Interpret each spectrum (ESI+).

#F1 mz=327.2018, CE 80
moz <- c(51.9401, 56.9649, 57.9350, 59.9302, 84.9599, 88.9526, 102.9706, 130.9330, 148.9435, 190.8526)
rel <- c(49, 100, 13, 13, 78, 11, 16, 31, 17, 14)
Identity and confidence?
Ion formula probably C14H31O8+. Some main peaks are unassigned, so the spectrum may be mixed.

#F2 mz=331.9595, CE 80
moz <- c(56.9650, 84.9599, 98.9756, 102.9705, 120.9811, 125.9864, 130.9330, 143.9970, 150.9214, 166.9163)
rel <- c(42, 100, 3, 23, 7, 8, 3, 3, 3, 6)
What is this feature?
Reads as inorganic or metal-containing ion. (p = 0.65).

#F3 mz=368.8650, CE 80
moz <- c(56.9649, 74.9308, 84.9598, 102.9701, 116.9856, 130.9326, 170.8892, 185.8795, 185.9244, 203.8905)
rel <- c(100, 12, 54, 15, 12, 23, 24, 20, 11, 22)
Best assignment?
Reads as inorganic or metal-containing ion. (p = 0.65).

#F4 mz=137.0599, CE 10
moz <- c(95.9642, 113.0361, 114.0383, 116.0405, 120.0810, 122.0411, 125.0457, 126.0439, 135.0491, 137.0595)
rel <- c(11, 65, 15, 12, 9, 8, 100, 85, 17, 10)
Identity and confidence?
Ion formula probably C8H9O2+. Some main peaks are unassigned, so the spectrum may be mixed.

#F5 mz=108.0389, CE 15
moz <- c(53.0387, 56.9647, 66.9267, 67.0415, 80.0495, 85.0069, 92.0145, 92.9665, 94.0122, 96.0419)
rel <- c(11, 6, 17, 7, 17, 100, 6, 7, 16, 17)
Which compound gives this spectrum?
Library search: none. No confident formula.

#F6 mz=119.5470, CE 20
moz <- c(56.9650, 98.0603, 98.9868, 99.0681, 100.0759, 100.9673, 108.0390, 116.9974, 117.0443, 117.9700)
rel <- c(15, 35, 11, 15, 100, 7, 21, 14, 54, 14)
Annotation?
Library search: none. No confident formula.

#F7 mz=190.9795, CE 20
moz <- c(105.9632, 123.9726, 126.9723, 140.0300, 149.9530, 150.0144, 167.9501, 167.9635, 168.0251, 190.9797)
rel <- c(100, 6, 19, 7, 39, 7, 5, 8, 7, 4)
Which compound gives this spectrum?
Reads as inorganic or metal-containing ion. (p = 0.80).

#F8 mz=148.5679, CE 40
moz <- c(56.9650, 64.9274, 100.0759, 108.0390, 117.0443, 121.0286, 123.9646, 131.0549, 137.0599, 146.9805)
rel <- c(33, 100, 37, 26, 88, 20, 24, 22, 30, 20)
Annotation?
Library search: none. No confident formula.

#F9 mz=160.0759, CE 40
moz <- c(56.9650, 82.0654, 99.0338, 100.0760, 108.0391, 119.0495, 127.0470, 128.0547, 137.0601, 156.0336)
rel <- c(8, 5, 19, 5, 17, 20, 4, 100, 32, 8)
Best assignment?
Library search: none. No confident formula. By mass alone: 82.0654 C5H8N+.

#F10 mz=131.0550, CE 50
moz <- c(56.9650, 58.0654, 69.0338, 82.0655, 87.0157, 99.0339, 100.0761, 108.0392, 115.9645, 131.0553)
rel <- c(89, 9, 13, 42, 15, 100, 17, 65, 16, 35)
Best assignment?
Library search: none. No confident formula.

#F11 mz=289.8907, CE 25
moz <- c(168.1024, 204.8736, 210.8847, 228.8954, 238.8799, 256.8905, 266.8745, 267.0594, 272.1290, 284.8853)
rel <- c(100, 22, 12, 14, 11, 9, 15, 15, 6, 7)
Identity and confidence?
Reads as inorganic or metal-containing ion. (p = 0.65).

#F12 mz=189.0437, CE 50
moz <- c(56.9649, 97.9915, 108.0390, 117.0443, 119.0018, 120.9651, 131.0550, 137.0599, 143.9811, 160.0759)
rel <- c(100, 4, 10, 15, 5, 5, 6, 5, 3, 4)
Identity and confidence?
Likely calcium adduct ion: CaC6H13O4+. (p = 0.55).

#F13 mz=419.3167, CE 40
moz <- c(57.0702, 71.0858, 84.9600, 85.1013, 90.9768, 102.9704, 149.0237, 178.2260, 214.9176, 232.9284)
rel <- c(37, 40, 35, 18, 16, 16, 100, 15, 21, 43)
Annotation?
C26H43O4+; most likely C26H42O4 as [M+H]+. No structure assigned. Some main peaks are unassigned, so the spectrum may be mixed.

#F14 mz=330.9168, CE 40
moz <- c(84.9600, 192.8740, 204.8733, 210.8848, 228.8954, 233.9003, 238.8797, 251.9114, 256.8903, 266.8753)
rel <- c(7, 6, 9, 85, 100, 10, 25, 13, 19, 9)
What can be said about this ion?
Reads as inorganic or metal-containing ion. (p = 0.65).

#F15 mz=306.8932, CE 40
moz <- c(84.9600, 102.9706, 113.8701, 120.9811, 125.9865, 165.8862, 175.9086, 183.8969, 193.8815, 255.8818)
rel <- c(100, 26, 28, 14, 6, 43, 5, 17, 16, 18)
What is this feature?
Reads as inorganic or metal-containing ion. (p = 0.80).

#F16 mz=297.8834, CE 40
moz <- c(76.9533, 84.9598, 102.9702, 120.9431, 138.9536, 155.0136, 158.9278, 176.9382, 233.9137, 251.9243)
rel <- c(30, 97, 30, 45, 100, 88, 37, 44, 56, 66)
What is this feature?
Reads as inorganic or metal-containing ion. (p = 0.80).

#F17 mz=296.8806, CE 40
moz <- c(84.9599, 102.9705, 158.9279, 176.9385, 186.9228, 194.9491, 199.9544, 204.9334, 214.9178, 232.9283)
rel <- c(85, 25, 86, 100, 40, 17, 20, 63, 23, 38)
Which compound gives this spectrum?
Reads as inorganic or metal-containing ion. (p = 0.65).

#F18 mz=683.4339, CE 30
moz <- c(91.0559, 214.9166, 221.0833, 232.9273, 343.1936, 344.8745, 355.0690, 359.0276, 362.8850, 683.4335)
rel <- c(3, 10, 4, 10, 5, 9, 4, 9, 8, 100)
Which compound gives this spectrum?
Reads as siloxane background ion. A better scan would help confirm this. (p = 0.93).

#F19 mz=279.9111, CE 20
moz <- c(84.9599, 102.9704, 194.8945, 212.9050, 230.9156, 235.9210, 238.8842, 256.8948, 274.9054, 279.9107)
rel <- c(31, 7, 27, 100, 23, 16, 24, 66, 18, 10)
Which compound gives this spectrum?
Reads as inorganic or metal-containing ion. (p = 0.80).

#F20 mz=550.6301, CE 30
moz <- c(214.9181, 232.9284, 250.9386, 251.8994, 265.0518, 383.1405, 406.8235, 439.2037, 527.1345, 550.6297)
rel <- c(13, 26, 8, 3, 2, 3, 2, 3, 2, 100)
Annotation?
Reads as inorganic or metal-containing ion. (p = 0.65).

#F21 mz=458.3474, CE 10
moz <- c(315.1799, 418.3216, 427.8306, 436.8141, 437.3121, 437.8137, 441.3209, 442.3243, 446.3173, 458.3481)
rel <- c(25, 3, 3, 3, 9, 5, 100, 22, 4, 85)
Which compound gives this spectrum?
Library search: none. Ranked ion formulas (unconfirmed): C25H48NO6+ (32% of fragment height). Neutral losses: NH3 to 441.3209.

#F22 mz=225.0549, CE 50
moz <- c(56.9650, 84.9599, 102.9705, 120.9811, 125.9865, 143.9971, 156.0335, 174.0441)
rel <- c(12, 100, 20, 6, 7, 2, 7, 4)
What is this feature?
Likely calcium adduct ion: CaC8H13N2O3+. (p = 0.79).

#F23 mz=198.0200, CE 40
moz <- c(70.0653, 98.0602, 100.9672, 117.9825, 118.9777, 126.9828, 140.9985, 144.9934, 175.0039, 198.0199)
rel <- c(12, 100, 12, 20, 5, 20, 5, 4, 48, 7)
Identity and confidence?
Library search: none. No confident formula.

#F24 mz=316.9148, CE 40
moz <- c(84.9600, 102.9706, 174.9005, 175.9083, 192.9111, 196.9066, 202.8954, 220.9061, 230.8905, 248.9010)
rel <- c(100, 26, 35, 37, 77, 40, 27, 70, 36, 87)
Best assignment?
Reads as inorganic or metal-containing ion. (p = 0.65).

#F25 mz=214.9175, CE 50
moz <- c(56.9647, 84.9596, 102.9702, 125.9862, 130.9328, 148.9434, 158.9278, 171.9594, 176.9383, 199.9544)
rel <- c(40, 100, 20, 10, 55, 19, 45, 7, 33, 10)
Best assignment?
Reads as inorganic or metal-containing ion. (p = 0.80).

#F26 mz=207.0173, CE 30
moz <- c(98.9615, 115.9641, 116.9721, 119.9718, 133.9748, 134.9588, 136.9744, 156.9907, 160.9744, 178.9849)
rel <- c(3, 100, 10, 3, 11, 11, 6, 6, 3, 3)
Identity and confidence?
Reads as inorganic or metal-containing ion. (p = 0.80).

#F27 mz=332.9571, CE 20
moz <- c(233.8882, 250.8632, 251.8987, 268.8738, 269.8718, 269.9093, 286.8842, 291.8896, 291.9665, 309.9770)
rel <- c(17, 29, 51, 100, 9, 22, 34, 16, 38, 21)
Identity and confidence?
Reads as inorganic or metal-containing ion. (p = 0.80).

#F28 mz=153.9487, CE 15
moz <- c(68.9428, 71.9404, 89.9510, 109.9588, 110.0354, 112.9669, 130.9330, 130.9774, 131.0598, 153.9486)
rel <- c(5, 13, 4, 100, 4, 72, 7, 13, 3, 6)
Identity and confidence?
Reads as inorganic or metal-containing ion. (p = 0.80).

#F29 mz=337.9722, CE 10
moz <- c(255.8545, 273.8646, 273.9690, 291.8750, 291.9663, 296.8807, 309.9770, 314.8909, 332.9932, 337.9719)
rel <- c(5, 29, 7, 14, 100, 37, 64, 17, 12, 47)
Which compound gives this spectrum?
Reads as inorganic or metal-containing ion. A better scan would help confirm this. (p = 0.78).

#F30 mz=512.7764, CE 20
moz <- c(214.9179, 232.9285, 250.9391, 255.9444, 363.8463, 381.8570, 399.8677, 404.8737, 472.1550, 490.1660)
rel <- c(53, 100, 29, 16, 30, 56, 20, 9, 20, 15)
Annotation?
Reads as inorganic or metal-containing ion. (p = 0.65).

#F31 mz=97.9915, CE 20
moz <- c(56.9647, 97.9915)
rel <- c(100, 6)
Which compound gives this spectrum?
Reads as inorganic or metal-containing ion. (p = 0.65).

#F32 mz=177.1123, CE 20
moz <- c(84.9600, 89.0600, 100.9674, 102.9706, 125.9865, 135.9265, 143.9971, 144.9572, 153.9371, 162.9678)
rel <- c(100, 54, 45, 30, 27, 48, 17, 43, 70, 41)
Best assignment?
Ion formula probably C8H17O4+. Some main peaks are unassigned, so the spectrum may be mixed.

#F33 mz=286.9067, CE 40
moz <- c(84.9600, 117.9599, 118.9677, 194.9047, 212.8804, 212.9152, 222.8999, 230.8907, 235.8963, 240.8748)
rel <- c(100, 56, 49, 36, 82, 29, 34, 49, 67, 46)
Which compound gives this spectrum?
Reads as inorganic or metal-containing ion. (p = 0.65).

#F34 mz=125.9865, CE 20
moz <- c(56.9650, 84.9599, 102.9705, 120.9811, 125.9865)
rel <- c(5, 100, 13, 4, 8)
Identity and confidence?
Likely calcium adduct ion: CaC3H4NO2+. (p = 0.65).

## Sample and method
Source given for the study: Homo sapiens
Study: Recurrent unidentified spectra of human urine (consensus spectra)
